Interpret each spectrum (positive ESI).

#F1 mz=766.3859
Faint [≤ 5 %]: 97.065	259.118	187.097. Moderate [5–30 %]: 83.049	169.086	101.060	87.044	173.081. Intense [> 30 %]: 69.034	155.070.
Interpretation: Best ion formula, uncertain: C35H60NO17+. (p = 0.68). RT = 4.4 min.
Peaks: 69.034: C4H5O+; 83.049: C5H7O+; 87.044: C4H7O2+; 97.065: C6H9O+; 101.060: C5H9O2+; 155.070: C8H11O3+; 169.086: C9H13O3+; 173.081: C8H13O4+; 259.118: C12H19O6+

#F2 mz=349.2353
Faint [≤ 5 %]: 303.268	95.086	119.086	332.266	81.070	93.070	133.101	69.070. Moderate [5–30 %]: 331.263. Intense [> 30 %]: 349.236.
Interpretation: Best ion formula, uncertain: C19H34NaO4+. RT = 4.1 min

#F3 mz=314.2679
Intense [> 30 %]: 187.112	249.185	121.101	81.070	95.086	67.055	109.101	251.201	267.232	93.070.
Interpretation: Composition C18H36NO3+; not identified further. (p = 1.00). RT = 4.2 min.
Peaks: 67.055: C5H7+; 81.070: C6H9+; 93.070: C7H9+; 95.086: C7H11+; 109.101: C8H13+; 121.101: C9H13+ loss of C9H23NO3; 251.201: C16H27O2+ loss of C2H9NO; 267.232: C17H31O2+ loss of CH5NO

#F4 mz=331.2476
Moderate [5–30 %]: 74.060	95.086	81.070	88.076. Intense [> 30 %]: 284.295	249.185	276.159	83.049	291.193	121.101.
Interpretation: Likely formula C18H34O5 ([M+H]+, ion C18H35O5+). (p = 0.97). RT = 4.2 min.
Peaks: 81.070: C6H9+; 83.049: C5H7O+; 95.086: C7H11+; 121.101: C9H13+; 249.185: C16H25O2+ loss of C2H10O3

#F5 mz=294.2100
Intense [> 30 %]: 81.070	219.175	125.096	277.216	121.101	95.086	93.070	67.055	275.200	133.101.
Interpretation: By mass alone: 93.070 C7H9+, 81.070 C6H9+, 67.055 C5H7+. No formula scored well. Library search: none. RT = 4.3 min

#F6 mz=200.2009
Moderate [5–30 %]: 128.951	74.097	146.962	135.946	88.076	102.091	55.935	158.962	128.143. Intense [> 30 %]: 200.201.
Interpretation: Likely formula C12H25NO ([M+H]+, ion C12H26NO+). RT = 4.2 min

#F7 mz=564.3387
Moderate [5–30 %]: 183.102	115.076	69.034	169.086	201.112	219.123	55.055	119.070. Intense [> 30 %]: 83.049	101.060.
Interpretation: Likely formula C27H46O11 ([M+NH4]+, ion C27H50NO11+). A better scan would help confirm this. (p = 0.89). RT = 4.2 min.
Peaks: 55.055: C4H7+; 69.034: C4H5O+; 83.049: C5H7O+; 101.060: C5H9O2+; 115.076: C6H11O2+; 119.070: C5H11O3+; 169.086: C9H13O3+; 183.102: C10H15O3+; 201.112: C10H17O4+; 219.123: C10H19O5+

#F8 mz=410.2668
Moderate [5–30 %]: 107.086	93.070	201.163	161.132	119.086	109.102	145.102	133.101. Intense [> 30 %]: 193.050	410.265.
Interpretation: Best ion formula, uncertain: C21H41KNO4+. This ion alone may not settle the call. (p = 0.59). RT = 4.3 min.
Peaks: 93.070: C7H9+; 107.086: C8H11+; 109.102: C8H13+; 119.086: C9H11+; 133.101: C10H13+; 145.102: C11H13+; 161.132: C12H17+; 201.163: C15H21+; 410.265: C21H41KNO4+ precursor

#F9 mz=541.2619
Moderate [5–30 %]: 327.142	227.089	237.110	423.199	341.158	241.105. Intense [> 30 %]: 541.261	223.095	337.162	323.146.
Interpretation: Likely formula C25H42O11 ([M+Na]+, ion C25H42NaO11+). (p = 0.88). RT = 4.2 min.
Peaks: 223.095: C10H16NaO4+; 227.089: C9H16NaO5+; 237.110: C11H18NaO4+; 241.105: C10H18NaO5+; 323.146: C15H24NaO6+; 327.142: C14H24NaO7+; 337.162: C16H26NaO6+; 341.158: C15H26NaO7+; 423.199: C20H32NaO8+ loss of C5H10O3; 541.261: C25H42NaO11+ precursor

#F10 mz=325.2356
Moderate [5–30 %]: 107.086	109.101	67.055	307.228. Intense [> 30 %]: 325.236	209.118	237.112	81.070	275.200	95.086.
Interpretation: Likely formula C19H32O4 ([M+H]+, ion C19H33O4+). (p = 0.77). RT = 4.2 min.
Peaks: 67.055: C5H7+; 81.070: C6H9+; 95.086: C7H11+; 107.086: C8H11+; 109.101: C8H13+; 209.118: C12H17O3+ loss of C7H16O; 275.200: C18H27O2+ loss of CH6O2; 307.228: C19H31O3+ loss of H2O; 325.236: C19H33O4+ precursor

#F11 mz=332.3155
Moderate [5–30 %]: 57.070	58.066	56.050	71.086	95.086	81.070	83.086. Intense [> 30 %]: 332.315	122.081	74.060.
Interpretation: Best ion formula, uncertain: C19H42NO3+. (p = 0.61). RT = 4.2 min.
Peaks: 56.050: C3H6N+; 57.070: C4H9+; 58.066: C3H8N+; 71.086: C5H11+; 74.060: C3H8NO+; 81.070: C6H9+; 83.086: C6H11+; 95.086: C7H11+; 122.081: C4H12NO3+; 332.315: C19H42NO3+ precursor

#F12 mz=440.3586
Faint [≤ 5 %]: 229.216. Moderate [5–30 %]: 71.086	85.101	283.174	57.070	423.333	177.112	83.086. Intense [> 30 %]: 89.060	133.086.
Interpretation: [M+NH4]+ of C22H46O7; a weak lead is CCCCCCCCCCOCCOCCOCCOCCOCCOCCO or something close to it. (p = 0.63). RT = 4.4 min.
Candidates for C22H46O7 [M+NH4]+, with the chance of each: CCCCCCCCCCOCCOCCOCCOCCOCCOCCO: 63%; CC(C)CCCCCCCOCCOCCOCCOCCOCCOCCO: 6%; not listed: 31%
Peaks: 57.070: C4H9+; 71.086: C5H11+; 83.086: C6H11+; 85.101: C6H13+; 89.060: C4H9O2+; 133.086: C6H13O3+; 177.112: C8H17O4+; 229.216: C14H29O2+; 283.174: C12H27O7+ loss of C10H23N; 423.333: C22H47O7+ loss of NH3

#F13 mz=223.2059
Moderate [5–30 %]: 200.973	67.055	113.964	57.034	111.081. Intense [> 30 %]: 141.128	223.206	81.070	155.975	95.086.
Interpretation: Likely formula C15H26O ([M+H]+, ion C15H27O+). (p = 0.75). RT = 4.2 min.
Peaks: 57.034: C3H5O+ loss of C12H22; 67.055: C5H7+ loss of C10H20O; 81.070: C6H9+ loss of C9H18O; 95.086: C7H11+ loss of C8H16O; 111.081: C7H11O+ loss of C8H16; 141.128: C9H17O+ loss of C6H10; 223.206: C15H27O+ precursor

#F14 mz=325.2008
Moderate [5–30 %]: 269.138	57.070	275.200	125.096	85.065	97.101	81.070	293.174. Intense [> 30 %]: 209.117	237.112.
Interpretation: Likely formula C18H28O5 ([M+H]+, ion C18H29O5+). (p = 0.75). RT = 4.2 min.
Peaks: 57.070: C4H9+; 81.070: C6H9+; 85.065: C5H9O+; 97.101: C7H13+; 125.096: C8H13O+; 209.117: C12H17O3+ loss of C6H12O2; 237.112: C13H17O4+ loss of C5H12O; 269.138: C14H21O5+ loss of C4H8; 293.174: C17H25O4+ loss of CH4O

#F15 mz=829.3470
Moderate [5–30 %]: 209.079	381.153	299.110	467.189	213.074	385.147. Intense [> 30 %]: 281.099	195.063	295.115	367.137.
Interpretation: Best ion formula, uncertain: C37H58NaO19+. (p = 0.59). RT = 4.2 min.
Peaks: 195.063: C8H12NaO4+; 209.079: C9H14NaO4+; 213.074: C8H14NaO5+; 281.099: C12H18NaO6+; 295.115: C13H20NaO6+; 299.110: C12H20NaO7+; 367.137: C16H24NaO8+; 385.147: C16H26NaO9+

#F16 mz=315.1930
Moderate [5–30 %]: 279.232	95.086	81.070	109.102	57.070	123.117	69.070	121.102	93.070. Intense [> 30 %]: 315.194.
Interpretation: Composition C18H28NaO3+; not identified further. This ion alone may not settle the call. (p = 0.97). RT = 4.3 min.
Peaks: 57.070: C4H9+; 69.070: C5H9+; 81.070: C6H9+; 93.070: C7H9+; 95.086: C7H11+; 109.102: C8H13+; 121.102: C9H13+ loss of C9H15NaO3; 123.117: C9H15+ loss of C9H13NaO3; 315.194: C18H28NaO3+ precursor

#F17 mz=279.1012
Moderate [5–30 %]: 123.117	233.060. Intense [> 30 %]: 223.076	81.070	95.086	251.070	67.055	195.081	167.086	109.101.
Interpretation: Likely formula C18H14O3 ([M+H]+, ion C18H15O3+). (p = 0.82). RT = 4.3 min.
Candidates for C18H14O3 [M+H]+, with the chance of each: 2-ethoxy-3-phenylnaphthalene-1,4-dione, CCOC1=C(c2ccccc2)C(=O)c2ccccc2C1=O: 35%; 2-ethoxy-6-phenylnaphthalene-1,4-dione, CCOC1=CC(=O)c2cc(-c3ccccc3)ccc2C1=O: 5%; not listed: 60%
Peaks: 67.055: C5H7+; 81.070: C6H9+ loss of C12H6O3; 167.086: C13H11+ loss of C5H4O3; 195.081: C14H11O+ loss of C4H4O2; 223.076: C15H11O2+ loss of C3H4O; 233.060: C16H9O2+ loss of C2H6O; 251.070: C16H11O3+ loss of C2H4

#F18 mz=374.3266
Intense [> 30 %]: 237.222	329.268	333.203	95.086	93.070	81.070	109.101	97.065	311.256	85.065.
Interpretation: Likely formula C21H40O4 ([M+NH4]+, ion C21H44NO4+). (p = 0.93). RT = 4.1 min.
Peaks: 81.070: C6H9+; 85.065: C5H9O+; 93.070: C7H9+; 95.086: C7H11+; 97.065: C6H9O+; 109.101: C8H13+; 329.268: C19H37O4+ loss of C2H7N

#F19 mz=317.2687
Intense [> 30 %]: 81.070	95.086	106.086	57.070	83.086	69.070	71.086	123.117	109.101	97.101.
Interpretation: By mass alone: 109.101 C8H13+, 106.086 C4H12NO2+, 97.101 C7H13+, 95.086 C7H11+, 83.086 C6H11+, 81.070 C6H9+, 71.086 C5H11+, 69.070 C5H9+, 57.070 C4H9+. No formula scored well. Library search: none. RT = 4.1 min

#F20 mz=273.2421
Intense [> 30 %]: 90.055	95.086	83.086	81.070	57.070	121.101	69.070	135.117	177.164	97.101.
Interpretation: Likely formula C16H32O3 ([M+H]+, ion C16H33O3+). (p = 0.98). RT = 4.3 min.
Peaks: 57.070: C4H9+; 69.070: C5H9+; 81.070: C6H9+ loss of C10H24O3; 83.086: C6H11+ loss of C10H22O3; 95.086: C7H11+ loss of C9H22O3; 97.101: C7H13+ loss of C9H20O3; 121.101: C9H13+ loss of C7H20O3; 135.117: C10H15+ loss of C6H18O3; 177.164: C13H21+ loss of C3H12O3

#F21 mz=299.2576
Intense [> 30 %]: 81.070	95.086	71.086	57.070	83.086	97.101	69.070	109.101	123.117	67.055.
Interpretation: Likely formula C18H34O3 ([M+H]+, ion C18H35O3+). (p = 0.84). RT = 4.1 min.
Candidates for C18H34O3 [M+H]+, with the chance of each: 9-Oxooctadecanoic acid, CCCCCCCCCC(=O)CCCCCCCC(=O)O: 30%; 10-Oxooctadecanoic acid, CCCCCCCCC(=O)CCCCCCCCC(=O)O: 5%; FA 18:1+1O, CCCCCCCCC1OC1CCCCCCCC(=O)O: 4%; not listed: 61%
Peaks: 57.070: C4H9+; 67.055: C5H7+; 69.070: C5H9+; 71.086: C5H11+; 81.070: C6H9+; 83.086: C6H11+; 95.086: C7H11+; 97.101: C7H13+; 109.101: C8H13+ loss of C10H22O3; 123.117: C9H15+ loss of C9H20O3

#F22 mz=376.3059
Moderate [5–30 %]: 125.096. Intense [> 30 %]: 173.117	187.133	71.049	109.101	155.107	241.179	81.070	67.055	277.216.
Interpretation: Likely formula C20H38O5 ([M+NH4]+, ion C20H42NO5+). (p = 0.90). RT = 4.0 min.
Peaks: 67.055: C5H7+; 71.049: C4H7O+; 81.070: C6H9+; 109.101: C8H13+; 125.096: C8H13O+; 155.107: C9H15O2+; 173.117: C9H17O3+; 187.133: C10H19O3+ loss of C10H23NO2; 277.216: C18H29O2+ loss of C2H13NO3

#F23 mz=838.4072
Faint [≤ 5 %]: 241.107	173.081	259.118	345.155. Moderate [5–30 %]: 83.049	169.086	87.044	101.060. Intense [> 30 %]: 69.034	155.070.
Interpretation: Likely formula C38H60O19 ([M+NH4]+, ion C38H64NO19+). (p = 0.76). RT = 4.4 min.
Candidates for C38H60O19 [M+NH4]+, with the chance of each: CCOC(=O)CC(C)OC(=O)CC(C)OC(=O)CC(C)OC(=O)CC(C)OC(=O)CC(C)OC(=O)CC(C)OC(=O)CC(C)OC(=O)CC(C)OC(=O)CC(C)O (in silico): 15%; not listed: 85%
Peaks: 69.034: C4H5O+; 83.049: C5H7O+; 87.044: C4H7O2+; 101.060: C5H9O2+; 155.070: C8H11O3+; 169.086: C9H13O3+; 173.081: C8H13O4+; 241.107: C12H17O5+; 259.118: C12H19O6+

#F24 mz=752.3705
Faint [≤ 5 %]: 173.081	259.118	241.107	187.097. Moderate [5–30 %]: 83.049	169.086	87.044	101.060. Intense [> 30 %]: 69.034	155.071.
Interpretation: Likely formula C34H54O17 ([M+NH4]+, ion C34H58NO17+). (p = 0.90). RT = 4.2 min.
Candidates for C34H54O17 [M+NH4]+, with the chance of each: CCOC(=O)CC(C)OC(=O)CC(C)OC(=O)CC(C)OC(=O)CC(C)OC(=O)CC(C)OC(=O)CC(C)OC(=O)CC(C)OC(=O)CC(C)O (in silico): 21%; not listed: 79%
Peaks: 69.034: C4H5O+; 83.049: C5H7O+; 87.044: C4H7O2+; 101.060: C5H9O2+; 155.071: C8H11O3+; 169.086: C9H13O3+; 173.081: C8H13O4+

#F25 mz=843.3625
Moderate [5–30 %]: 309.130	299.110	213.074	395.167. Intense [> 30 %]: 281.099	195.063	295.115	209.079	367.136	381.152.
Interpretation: Best ion formula, uncertain: C38H60NaO19+. (p = 0.78). RT = 4.4 min.
Peaks: 195.063: C8H12NaO4+; 209.079: C9H14NaO4+; 213.074: C8H14NaO5+; 281.099: C12H18NaO6+; 295.115: C13H20NaO6+; 299.110: C12H20NaO7+; 309.130: C14H22NaO6+; 367.136: C16H24NaO8+; 381.152: C17H26NaO8+; 395.167: C18H28NaO8+

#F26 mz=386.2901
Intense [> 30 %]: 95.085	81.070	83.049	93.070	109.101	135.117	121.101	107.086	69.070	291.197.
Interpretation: Best ion formula, uncertain: C21H40NO5+. (p = 0.86). RT = 4.0 min.
Peaks: 69.070: C5H9+; 81.070: C6H9+; 83.049: C5H7O+; 93.070: C7H9+; 95.085: C7H11+; 107.086: C8H11+; 109.101: C8H13+; 121.101: C9H13+; 135.117: C10H15+; 291.197: C18H27O3+ loss of C3H13NO2

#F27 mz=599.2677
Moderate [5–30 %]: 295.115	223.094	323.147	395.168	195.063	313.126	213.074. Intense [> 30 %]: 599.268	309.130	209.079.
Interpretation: Likely formula C27H44O13 ([M+Na]+, ion C27H44NaO13+). (p = 0.90). RT = 4.0 min.
Peaks: 195.063: C8H12NaO4+; 209.079: C9H14NaO4+; 213.074: C8H14NaO5+; 223.094: C10H16NaO4+; 295.115: C13H20NaO6+; 309.130: C14H22NaO6+; 313.126: C13H22NaO7+; 323.147: C15H24NaO6+; 395.168: C18H28NaO8+; 599.268: C27H44NaO13+ precursor

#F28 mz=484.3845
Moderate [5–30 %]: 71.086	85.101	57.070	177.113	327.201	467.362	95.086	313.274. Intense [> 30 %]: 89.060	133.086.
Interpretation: [M+NH4]+ of C24H50O8; a weak lead is CCCCCCCCCCOCCOCCOCCOCCOCCOCCOCCO or something close to it. Likely class: Organooxygen compounds. (p = 0.65). RT = 4.4 min.
Candidates for C24H50O8 [M+NH4]+, with the chance of each: CCCCCCCCCCOCCOCCOCCOCCOCCOCCOCCO: 65%; not listed: 35%
Peaks: 57.070: C4H9+; 71.086: C5H11+; 85.101: C6H13+; 89.060: C4H9O2+; 95.086: C7H11+; 133.086: C6H13O3+; 177.113: C8H17O4+; 327.201: C14H31O8+ loss of C10H23N

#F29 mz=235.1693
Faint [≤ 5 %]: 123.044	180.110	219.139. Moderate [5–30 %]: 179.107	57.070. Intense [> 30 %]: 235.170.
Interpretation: Likely 3,5-Ditert-butyl-4-hydroxybenzaldehyde, CC(C)(C)c1cc(C=O)cc(C(C)(C)C)c1O (C15H22O2, [M+H]+). (p = 0.88). RT = 4.4 min.
Candidates for C15H22O2 [M+H]+, with the chance of each: 3,5-Ditert-butyl-4-hydroxybenzaldehyde, CC(C)(C)c1cc(C=O)cc(C(C)(C)C)c1O: 88%; 3,5-Di-tert-butylsalicylaldehyde, CC(C)(C)c1cc(C=O)c(O)c(C(C)(C)C)c1: 6%; not listed: 6%
Peaks: 57.070: C4H9+ loss of C11H14O2; 123.044: C7H7O2+ loss of C8H16; 179.107: C11H15O2+ loss of C4H8; 235.170: C15H23O2+ precursor

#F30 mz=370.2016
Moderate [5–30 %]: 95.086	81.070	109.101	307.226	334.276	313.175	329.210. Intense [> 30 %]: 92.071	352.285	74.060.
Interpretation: Best ion formula, uncertain: C22H28NO4+. A better scan would help confirm this. (p = 0.69). RT = 4.4 min.
Peaks: 74.060: C3H8NO+; 81.070: C6H9+; 92.071: C3H10NO2+; 95.086: C7H11+; 109.101: C8H13+

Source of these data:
Source given for the study: environmental samples
Mass spectrometer: Q Exactive
Preparation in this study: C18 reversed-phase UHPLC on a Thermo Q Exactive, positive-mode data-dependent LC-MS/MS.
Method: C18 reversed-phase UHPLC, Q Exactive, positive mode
Study: EMP 500 Metabolomics
